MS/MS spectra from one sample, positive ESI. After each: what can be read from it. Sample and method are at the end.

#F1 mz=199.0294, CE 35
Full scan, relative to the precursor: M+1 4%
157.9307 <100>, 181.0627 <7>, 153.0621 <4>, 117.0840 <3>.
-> Likely inorganic or metal-containing ion. A better scan would help confirm this. RT 0.5 min.

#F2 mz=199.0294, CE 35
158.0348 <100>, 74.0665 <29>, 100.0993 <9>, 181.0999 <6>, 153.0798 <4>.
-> Likely inorganic or metal-containing ion. A better scan would help confirm this. The spectrum may be mixed. RT 0.5 min.

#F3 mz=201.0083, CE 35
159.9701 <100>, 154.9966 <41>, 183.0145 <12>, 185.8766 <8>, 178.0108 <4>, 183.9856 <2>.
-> Likely inorganic or metal-containing ion. A better scan would help confirm this. The spectrum may be mixed. RT 0.5 min.

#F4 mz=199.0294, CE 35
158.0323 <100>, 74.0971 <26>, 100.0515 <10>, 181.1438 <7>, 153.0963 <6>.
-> Likely inorganic or metal-containing ion. A better scan would help confirm this. The spectrum may be mixed. RT 0.5 min.

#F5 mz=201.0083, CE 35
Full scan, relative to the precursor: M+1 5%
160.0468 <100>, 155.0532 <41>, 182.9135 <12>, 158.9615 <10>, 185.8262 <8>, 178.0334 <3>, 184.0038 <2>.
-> Likely inorganic or metal-containing ion. A better scan would help confirm this. RT 0.6 min.

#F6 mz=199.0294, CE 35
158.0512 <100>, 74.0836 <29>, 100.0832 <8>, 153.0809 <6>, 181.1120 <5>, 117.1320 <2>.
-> Likely inorganic or metal-containing ion. A better scan would help confirm this. The spectrum may be mixed. RT 0.6 min.

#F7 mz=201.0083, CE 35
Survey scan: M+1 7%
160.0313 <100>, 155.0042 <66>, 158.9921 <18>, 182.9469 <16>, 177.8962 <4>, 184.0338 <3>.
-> Likely inorganic or metal-containing ion. A better scan would help confirm this. RT 0.6 min.

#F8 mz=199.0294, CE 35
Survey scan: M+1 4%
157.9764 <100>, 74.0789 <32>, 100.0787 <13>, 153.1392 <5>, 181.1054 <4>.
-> Likely inorganic or metal-containing ion. A better scan would help confirm this. RT 0.6 min.

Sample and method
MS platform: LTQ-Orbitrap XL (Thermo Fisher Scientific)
This injection: a blank or control run
Project: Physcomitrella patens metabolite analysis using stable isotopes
